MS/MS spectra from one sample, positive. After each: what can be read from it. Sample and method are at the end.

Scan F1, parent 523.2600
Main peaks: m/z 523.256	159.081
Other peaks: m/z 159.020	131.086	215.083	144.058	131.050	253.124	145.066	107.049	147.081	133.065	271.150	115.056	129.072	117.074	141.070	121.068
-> By mass alone: 131.086 C10H11+. Ranked ion formulas (unconfirmed): C33H35N2O4+ (score 0.08, explains 89%). tR 5.3 min.

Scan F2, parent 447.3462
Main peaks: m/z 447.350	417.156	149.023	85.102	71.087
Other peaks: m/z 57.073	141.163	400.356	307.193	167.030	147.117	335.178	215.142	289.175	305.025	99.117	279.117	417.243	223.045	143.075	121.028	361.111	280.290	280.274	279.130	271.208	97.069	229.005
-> Likely formula C28H46O4 ([M+H]+, ion C28H47O4+). tR 5.3 min.

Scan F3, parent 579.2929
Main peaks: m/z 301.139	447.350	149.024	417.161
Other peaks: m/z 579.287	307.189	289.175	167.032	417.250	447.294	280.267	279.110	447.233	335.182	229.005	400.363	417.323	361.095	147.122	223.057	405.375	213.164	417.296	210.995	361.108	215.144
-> Best ion formula, uncertain: C32H44NaO8+. Confidence 0.55. tR 5.3 min.
Peak assignments: 447.294: C30H39O3+; 301.139: C16H22NaO4+; 279.110: C11H19O8+; 167.032: C6H8NaO4+; 149.024: C8H5O3+

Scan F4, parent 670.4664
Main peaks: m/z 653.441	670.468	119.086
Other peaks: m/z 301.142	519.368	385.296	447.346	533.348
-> Likely formula C40H60O7 ([M+NH4]+, ion C40H64NO7+). Confidence 0.78. tR 5.3 min.
Ranked candidates for C40H60O7 [M+NH4]+: CCCCCCCCCCCCCCCCCC(=O)OCC(O)C1OC(c2ccc(C)cc2)OC2COC(c3ccc(C)cc3)OC21, p=0.30; CCCCCCCCCCCCCCCCCC(=O)OCC(O)C1OC(c2ccc(C)c(C)c2)OC2COC(c3ccccc3)OC21 (in silico), p=0.03; CCCCCCCCCCCCCCCC(=O)OCC(O)C1OC(c2ccc(CC)cc2)OC2COC(c3ccc(CC)cc3)OC21 (in silico), p=0.03; none of these, p=0.64
Peak assignments: 670.468: C40H64NO7+ precursor; 653.441: C40H61O7+; 519.368: C31H51O6+; 301.142: C18H21O4+; 119.086: C9H11+

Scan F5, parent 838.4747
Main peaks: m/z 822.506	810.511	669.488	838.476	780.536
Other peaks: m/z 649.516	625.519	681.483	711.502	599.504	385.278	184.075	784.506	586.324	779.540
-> Best ion formula, uncertain: C48H69KN3O7+. This ion alone may not settle the call. Much of the strong signal is not assigned to this ion. tR 5.3 min.

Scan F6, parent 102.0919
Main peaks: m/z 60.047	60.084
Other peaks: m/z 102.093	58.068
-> Best ion formula, uncertain: C5H12NO+. Much of the strong signal is not assigned to this ion. tR 5.3 min.

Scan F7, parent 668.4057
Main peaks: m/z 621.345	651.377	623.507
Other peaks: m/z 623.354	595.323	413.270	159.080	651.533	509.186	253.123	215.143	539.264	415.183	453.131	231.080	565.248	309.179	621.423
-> Losses from the precursor: NH3 to 651.377. Ranked ion formulas (unconfirmed): C41H54N3O5+ (score 0.28, explains 69%). tR 5.4 min.

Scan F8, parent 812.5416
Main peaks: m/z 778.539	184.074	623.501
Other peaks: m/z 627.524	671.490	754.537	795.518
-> Best ion formula, uncertain: C44H79NO10P+. tR 5.4 min.

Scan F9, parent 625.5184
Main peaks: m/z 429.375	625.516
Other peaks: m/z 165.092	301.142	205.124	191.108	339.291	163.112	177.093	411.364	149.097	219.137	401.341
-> Ranked ion formulas (unconfirmed): C41H69O4+ (score 0.46, explains 95%). tR 5.4 min.

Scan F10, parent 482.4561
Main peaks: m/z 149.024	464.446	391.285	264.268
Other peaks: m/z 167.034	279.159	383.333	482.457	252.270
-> Composition C30H60NO3+; not identified further. tR 5.4 min.

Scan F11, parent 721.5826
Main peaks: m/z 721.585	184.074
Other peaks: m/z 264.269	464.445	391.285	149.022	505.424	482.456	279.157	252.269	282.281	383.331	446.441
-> A weak lead: SM 34:0;O3, C39H81N2O7P, [M+H]+. Confidence 0.62. tR 5.4 min.
Peak assignments: 721.585: C39H82N2O7P+ precursor; 464.445: C30H58NO2+; 264.269: C18H34N+; 184.074: C5H15NO4P+; 149.022: C8H5O3+

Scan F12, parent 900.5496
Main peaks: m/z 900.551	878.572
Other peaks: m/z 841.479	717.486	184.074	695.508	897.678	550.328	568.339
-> Best ion formula, uncertain: C52H80NNaO8P+. Confidence 0.78. tR 5.5 min.
Peak assignments: 900.551: C52H80NNaO8P+ precursor; 841.479: C49H71NaO8P+

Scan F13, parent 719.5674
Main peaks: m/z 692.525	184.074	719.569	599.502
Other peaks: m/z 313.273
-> Best ion formula, uncertain: C39H80N2O7P+. A better scan would help confirm this. tR 5.5 min.

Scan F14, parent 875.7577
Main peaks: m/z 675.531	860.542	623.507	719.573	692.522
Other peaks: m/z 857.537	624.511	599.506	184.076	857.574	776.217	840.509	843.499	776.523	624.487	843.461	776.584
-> A weak lead: PC O-42:1, C50H100NO7P, [M+NH4]+. Confidence 0.58. tR 5.5 min.
Peak assignments: 719.573: C39H80N2O7P+; 675.531: C38H76O7P+; 623.507: C34H72O7P+; 184.076: C12H10NO+

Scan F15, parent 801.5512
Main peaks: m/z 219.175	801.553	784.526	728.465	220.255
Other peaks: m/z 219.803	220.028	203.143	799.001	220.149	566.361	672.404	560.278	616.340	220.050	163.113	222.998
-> Tentatively Irganox 3114, CC(C)(C)c1cc(Cn2c(=O)n(Cc3cc(C(C)(C)C)c(O)c(C(C)(C)C)c3)c(=O)n(Cc3cc(C(C)(C)C)c(O)c(C(C)(C)C)c3)c2=O)cc(C(C)(C)C)c1O (C48H69N3O6, [M+NH4]+). Class: Benzene and substituted derivatives. Confidence 0.65. tR 5.6 min.
Ranked candidates for C48H69N3O6 [M+NH4]+: Irganox 3114, CC(C)(C)c1cc(Cn2c(=O)n(Cc3cc(C(C)(C)C)c(O)c(C(C)(C)C)c3)c(=O)n(Cc3cc(C(C)(C)C)c(O)c(C(C)(C)C)c3)c2=O)cc(C(C)(C)C)c1O, p=0.65; none of these, p=0.35
Peak assignments: 801.553: C48H73N4O6+ precursor; 784.526: C48H70N3O6+; 728.465: C44H62N3O6+; 672.404: C40H54N3O6+; 616.340: C36H46N3O6+; 560.278: C32H38N3O6+; 219.175: C15H23O+; 203.143: C14H19O+

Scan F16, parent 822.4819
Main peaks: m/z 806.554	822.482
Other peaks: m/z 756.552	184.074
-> Best ion formula, uncertain: C48H69KN3O6+. This ion alone may not settle the call. Much of the strong signal is not assigned to this ion. tR 5.7 min.

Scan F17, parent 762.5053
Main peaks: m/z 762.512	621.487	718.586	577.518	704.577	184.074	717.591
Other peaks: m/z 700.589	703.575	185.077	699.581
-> Best ion formula, uncertain: C43H73NO8P+. tR 5.7 min.

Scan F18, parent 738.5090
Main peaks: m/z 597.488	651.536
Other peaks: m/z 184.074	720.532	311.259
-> Composition C41H73NO8P+; not identified further. tR 5.8 min.

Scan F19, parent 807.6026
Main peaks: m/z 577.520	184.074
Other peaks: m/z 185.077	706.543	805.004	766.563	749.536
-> A weak lead: SM 41:6;O3, C46H83N2O7P, [M+H]+. Confidence 0.54. tR 5.8 min.
Peak assignments: 184.074: C5H15NO4P+

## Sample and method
Sample origin: Mus musculus
Sex: male
Genotype: ABCA1/ABCG1 double knockout, RPE specific (Tyrosinase Cre)
Material: retinal tissue
Time: 1 year old
Method: QTOF positive mode
Project: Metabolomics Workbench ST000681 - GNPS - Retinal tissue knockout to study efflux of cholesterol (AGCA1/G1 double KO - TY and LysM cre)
